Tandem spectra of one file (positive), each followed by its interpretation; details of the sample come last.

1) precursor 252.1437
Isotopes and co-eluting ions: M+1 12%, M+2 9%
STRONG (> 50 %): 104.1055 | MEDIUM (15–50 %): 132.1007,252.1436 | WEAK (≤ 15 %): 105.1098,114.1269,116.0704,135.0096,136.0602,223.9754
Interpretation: Tentative formulas, best first: C11H18N5O2+ 0.79. Top candidate: [M+H]+ of C11H17N5O2. If C11H18N5O2+: fragment formulas: 136.0602 C5H6N5+, 132.1007 C6H14NO2+, 116.0704 C5H10NO2+, 114.1269 C7H16N+, 104.1055 C5H14NO+. tR 12.3 min. CE 18.

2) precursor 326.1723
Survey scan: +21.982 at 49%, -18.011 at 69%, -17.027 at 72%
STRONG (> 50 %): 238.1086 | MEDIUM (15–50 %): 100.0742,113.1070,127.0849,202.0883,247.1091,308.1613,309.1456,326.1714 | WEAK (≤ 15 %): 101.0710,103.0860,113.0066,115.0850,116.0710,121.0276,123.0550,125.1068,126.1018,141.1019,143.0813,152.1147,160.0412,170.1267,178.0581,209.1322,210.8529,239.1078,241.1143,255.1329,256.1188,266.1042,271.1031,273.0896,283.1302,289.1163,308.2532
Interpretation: Mass differences fit NH3 to 309.1456, H2O to 308.1613. Tentative formulas, best first: C12H28N3O5S+ 0.74. Top candidate: [M+H]+ of C12H27N3O5S. If C12H28N3O5S+: assigned ions: 309.1456 C12H25N2O5S+, 308.1613 C12H26N3O4S+, 283.1302 C10H23N2O5S+, 256.1188 C9H22NO5S+, 247.1091 C10H19N2O3S+, 238.1086 C9H20NO4S+, 202.0883 C9H16NO2S+, 170.1267 C8H16N3O+, 160.0412 C6H10NO2S+, 141.1019 C7H13N2O+, 127.0849 C6H11N2O+, 126.1018 C6H12N3+, 125.1068 C7H13N2+, 123.0550 C6H7N2O+, 121.0276 C7H5O2+, 115.0850 C5H11N2O+, 113.1070 C6H13N2+, 103.0860 C4H11N2O+, 100.0742 C5H10NO+. tR 12.4 min. CE 24.

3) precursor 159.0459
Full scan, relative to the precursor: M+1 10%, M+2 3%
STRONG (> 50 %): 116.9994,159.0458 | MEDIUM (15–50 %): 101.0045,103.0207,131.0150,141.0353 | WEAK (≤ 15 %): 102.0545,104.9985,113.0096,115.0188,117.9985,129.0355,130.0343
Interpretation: Mass differences fit H2O to 141.0353, C2H4 to 131.0150, C3H6 to 116.9994. Tentative formulas, best first: C7H11O2S+ 0.72. If C7H11O2S+: fragments: 141.0353 C7H9OS+, 131.0150 C5H7O2S+, 129.0355 C6H9OS+, 116.9994 C4H5O2S+, 103.0207 C4H7OS+, 101.0045 C4H5OS+. tR 12.4 min. CE 10.

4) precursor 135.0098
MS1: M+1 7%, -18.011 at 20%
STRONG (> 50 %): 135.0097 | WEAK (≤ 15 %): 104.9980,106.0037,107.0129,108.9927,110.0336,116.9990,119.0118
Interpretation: Mass differences fit H2O to 116.9990, CH2O to 104.9980. tR 12.4 min. CE 8.

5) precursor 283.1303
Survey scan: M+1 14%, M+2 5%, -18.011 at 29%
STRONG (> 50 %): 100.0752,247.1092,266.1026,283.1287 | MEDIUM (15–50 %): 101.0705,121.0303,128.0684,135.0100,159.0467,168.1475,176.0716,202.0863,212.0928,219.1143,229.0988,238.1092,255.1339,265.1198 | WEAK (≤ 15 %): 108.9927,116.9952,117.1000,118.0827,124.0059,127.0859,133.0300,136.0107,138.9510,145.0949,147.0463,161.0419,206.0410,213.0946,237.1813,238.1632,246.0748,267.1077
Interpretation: Likely formula C10H22N2O5S ([M+H]+, ion C10H23N2O5S+). Confidence 0.75. tR 12.4 min. CE 20.
Peaks:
  100.0752 = C5H10NO+
  101.0705 = C4H9N2O+
  121.0303 = C4H9O2S+
  124.0059 = C2H6NO3S+
  127.0859 = C6H11N2O+
  133.0300 = C5H9O2S+
  135.0100 = C4H7O3S+
  145.0949 = C6H13N2O2+
  147.0463 = C6H11O2S+
  159.0467 = C7H11O2S+
  161.0419 = C6H9O5+
  176.0716 = C7H14NO2S+
  212.0928 = C7H18NO4S+
  219.1143 = C9H19N2O2S+
  229.0988 = C10H17N2O2S+
  238.1092 = C9H20NO4S+
  247.1092 = C10H19N2O3S+
  255.1339 = C9H23N2O4S+
  265.1198 = C10H21N2O4S+
  266.1026 = C10H20NO5S+
  283.1287 = C10H23N2O5S+ precursor

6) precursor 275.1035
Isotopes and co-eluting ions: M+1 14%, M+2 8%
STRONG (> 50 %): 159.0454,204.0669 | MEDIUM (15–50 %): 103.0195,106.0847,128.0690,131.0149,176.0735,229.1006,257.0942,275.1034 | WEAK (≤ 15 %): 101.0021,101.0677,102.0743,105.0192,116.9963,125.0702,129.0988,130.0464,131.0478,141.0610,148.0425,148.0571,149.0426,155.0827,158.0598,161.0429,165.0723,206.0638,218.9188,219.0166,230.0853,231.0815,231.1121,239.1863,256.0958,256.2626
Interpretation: Low-mass fragments fit 128.0690 C6H10NO2+. tR 12.4 min. CE 20.

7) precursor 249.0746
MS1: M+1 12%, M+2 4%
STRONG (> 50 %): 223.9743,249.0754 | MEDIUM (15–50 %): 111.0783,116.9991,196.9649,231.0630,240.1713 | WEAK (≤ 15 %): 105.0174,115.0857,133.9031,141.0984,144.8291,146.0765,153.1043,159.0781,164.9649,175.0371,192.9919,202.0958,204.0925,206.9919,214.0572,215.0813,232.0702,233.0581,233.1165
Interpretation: Mass differences fit H2O to 231.0630. Low-mass fragments fit 115.0857 C5H11N2O+, 105.0174 C3H5O4+. tR 12.4 min. CE 17.

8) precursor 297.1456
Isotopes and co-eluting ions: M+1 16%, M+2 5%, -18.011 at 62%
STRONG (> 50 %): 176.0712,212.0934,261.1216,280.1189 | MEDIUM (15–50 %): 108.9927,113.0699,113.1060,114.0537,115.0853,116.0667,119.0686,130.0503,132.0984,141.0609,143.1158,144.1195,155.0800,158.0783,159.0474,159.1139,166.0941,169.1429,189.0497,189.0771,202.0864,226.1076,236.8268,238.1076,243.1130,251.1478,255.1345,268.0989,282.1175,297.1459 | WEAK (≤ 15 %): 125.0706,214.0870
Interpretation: Mass differences fit NH3 to 280.1189, C2H2O to 255.1345, 3 H2O to 243.1130. Low-mass fragments fit 169.1429 C8H17N4+, 115.0853 C5H11N2O+, 113.1060 C6H13N2+, 113.0699 C5H9N2O+. tR 12.4 min. CE 21.

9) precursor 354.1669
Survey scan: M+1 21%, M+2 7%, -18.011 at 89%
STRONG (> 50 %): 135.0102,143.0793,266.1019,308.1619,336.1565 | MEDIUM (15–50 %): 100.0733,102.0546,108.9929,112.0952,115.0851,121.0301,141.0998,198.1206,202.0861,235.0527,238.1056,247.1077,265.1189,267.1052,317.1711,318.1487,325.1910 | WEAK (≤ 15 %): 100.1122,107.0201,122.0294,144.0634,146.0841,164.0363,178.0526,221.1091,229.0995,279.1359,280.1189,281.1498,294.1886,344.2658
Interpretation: Mass differences fit H2O to 336.1565, CH2O2 to 308.1619, C2H5NO2 to 279.1359. Low-mass fragments fit 115.0851 C5H11N2O+. tR 12.4 min. CE 26.

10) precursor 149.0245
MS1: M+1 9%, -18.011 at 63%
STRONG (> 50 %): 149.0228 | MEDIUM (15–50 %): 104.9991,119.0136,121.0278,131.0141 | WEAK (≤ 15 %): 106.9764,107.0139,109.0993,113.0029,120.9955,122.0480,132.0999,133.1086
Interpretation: Mass differences fit H2O to 131.0141, CH2O to 119.0136, C2H2O to 107.0139, C3H6 to 106.9764. tR 12.5 min. CE 9.

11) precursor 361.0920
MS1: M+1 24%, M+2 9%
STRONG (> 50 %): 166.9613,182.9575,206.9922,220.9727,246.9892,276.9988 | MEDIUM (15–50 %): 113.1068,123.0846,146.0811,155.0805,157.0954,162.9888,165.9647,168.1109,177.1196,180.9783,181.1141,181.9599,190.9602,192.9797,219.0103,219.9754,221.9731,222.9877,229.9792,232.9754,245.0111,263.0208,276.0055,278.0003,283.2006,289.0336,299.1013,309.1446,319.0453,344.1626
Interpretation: Mass differences fit C3H6 to 319.0453. Low-mass fragments fit 157.0954 C7H13N2O2+, 155.0805 C7H11N2O2+. tR 12.5 min. CE 26.

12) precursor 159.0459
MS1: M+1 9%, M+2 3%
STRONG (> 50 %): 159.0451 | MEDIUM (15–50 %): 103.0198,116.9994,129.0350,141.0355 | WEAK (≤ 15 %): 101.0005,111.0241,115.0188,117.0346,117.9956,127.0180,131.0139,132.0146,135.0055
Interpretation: Mass differences fit H2O to 141.0355, C2H4 to 131.0139, CH2O to 129.0350, C3H6 to 116.9994. tR 12.6 min. CE 10.

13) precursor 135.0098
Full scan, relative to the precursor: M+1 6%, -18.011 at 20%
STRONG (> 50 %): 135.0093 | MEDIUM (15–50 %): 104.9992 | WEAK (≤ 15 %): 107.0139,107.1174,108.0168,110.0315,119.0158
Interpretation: Mass differences fit CO to 107.0139, CH2O to 104.9992. tR 12.6 min. CE 8.

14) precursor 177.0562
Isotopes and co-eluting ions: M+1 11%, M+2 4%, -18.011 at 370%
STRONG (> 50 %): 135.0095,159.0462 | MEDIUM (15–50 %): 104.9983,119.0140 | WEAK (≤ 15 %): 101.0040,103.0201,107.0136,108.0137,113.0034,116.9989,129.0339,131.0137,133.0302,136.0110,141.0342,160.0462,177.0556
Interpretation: Probably not a sample metabolite as such: aluminium adduct ion, AlC5H12NO4+. Confidence 0.73. tR 12.6 min. CE 11.7.

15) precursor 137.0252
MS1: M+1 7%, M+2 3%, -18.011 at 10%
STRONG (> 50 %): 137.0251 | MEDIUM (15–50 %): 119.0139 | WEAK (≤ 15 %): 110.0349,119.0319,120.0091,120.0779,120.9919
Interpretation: Ion formula probably C4H9O3S+. This scan alone may not settle the call. tR 12.6 min. CE 8.5.

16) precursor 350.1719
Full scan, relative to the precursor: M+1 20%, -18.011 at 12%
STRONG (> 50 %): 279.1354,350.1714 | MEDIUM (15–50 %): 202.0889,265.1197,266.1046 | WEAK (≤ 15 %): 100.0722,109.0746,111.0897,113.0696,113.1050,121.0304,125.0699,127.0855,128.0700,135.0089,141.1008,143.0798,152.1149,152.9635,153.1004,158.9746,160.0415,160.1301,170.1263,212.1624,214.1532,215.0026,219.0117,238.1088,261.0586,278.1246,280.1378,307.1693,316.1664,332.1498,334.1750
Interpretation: Probably not a sample metabolite as such: iron adduct ion, FeC15H34O5+. Confidence 0.57. tR 12.6 min. CE 26.

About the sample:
Source: Homo sapiens
Acquired on: Agilent 6550 QTOF
Material: follicular fluid
Method: HILIC positive mode
Clinical group: unexplained infertility
Sample: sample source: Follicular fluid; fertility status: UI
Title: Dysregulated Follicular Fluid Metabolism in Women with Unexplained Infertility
